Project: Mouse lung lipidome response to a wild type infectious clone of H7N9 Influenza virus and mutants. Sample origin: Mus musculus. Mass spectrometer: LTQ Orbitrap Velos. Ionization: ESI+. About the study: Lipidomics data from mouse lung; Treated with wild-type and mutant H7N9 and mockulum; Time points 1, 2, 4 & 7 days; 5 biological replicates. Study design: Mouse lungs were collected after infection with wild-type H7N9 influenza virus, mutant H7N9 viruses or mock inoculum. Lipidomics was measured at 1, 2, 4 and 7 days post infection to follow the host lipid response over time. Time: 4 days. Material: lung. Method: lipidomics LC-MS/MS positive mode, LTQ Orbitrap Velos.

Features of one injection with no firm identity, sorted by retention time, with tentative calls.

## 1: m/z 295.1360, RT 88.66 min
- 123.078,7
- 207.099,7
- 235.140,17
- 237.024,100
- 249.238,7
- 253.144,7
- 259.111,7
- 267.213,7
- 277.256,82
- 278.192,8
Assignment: Reads as siloxane background ion. This scan alone may not settle the call.

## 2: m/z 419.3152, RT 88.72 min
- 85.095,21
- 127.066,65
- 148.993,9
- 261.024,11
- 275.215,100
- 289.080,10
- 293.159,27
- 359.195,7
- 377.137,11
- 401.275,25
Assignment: Composition C26H43O4+; not identified further. This scan alone may not settle the call. Much of the strong signal is not assigned to this ion.

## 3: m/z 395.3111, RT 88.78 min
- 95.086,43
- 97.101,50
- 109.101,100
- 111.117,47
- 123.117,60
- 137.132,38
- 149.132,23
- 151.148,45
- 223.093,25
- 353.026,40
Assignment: Small ions: 151.148 C11H19+, 149.132 C11H17+, 137.132 C10H17+, 123.117 C9H15+, 111.117 C8H15+, 109.101 C8H13+, 97.101 C7H13+, 95.086 C7H11+. No formula scored well. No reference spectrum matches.

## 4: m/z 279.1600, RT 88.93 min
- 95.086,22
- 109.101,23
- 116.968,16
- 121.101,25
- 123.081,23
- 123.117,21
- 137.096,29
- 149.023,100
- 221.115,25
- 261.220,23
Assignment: Ion formula probably C16H23O4+. Likely class: Benzene and substituted derivatives.
Peaks:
  149.023 = C8H5O3+ (loss of C8H18O)
  137.096 = C9H13O+ (loss of C7H10O3)
  123.117 = C9H15+ (loss of C7H8O4)
  123.081 = C8H11O+ (loss of C8H12O3)
  121.101 = C9H13+ (loss of C7H10O4)
  109.101 = C8H13+ (loss of C8H10O4)
  95.086 = C7H11+ (loss of C9H12O4)

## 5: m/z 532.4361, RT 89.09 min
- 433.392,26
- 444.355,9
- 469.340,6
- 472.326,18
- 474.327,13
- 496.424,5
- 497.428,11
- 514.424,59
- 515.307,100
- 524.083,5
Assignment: Ion formula probably C33H58NO4+.

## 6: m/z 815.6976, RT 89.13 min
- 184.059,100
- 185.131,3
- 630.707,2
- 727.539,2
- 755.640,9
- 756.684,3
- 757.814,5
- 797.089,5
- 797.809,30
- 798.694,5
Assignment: Ion formula probably C47H96N2O6P+.

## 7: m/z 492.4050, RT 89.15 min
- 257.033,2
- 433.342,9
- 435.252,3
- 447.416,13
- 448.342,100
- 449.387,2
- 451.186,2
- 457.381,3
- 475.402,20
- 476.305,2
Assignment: Ion formula probably C30H54NO4+. This scan alone may not settle the call.
Peaks:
  475.402 = C30H53NO3+•
  448.342 = C27H46NO4+ (loss of C3H8)

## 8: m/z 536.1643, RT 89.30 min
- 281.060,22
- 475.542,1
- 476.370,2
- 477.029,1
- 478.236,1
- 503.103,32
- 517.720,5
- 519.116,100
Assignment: Reads as siloxane background ion. This scan alone may not settle the call.

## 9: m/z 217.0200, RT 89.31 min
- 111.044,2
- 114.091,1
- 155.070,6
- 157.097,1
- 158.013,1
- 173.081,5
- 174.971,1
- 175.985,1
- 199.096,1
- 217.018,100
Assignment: No formula scored well. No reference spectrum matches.

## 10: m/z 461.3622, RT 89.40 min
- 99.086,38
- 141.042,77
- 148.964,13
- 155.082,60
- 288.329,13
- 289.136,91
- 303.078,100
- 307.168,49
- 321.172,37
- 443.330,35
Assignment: Composition C29H49O4+; not identified further. This scan alone may not settle the call. Much of the strong signal is not assigned to this ion.

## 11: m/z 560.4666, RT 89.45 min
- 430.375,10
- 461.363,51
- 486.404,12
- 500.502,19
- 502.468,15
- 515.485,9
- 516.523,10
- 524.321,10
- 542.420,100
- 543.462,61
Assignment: Ion formula probably C35H62NO4+. This scan alone may not settle the call.

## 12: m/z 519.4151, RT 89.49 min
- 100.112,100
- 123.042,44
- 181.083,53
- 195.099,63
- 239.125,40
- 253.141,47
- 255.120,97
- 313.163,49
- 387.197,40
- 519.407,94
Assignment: Small ions: 100.112 C6H14N+. No formula scored well. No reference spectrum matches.

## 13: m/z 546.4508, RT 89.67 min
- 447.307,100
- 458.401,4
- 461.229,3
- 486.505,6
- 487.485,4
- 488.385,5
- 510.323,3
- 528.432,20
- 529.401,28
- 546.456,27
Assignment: Ion formula probably C34H60NO4+. This scan alone may not settle the call. Much of the strong signal is not assigned to this ion.

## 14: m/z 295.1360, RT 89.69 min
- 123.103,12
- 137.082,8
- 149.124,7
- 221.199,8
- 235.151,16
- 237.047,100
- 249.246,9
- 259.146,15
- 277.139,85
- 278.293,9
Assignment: Reads as siloxane background ion. This scan alone may not settle the call.

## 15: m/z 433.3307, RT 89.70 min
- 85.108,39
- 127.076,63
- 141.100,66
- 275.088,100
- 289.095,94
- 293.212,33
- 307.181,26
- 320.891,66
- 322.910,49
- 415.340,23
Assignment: Ion formula probably C27H45O4+. Much of the strong signal is not assigned to this ion.
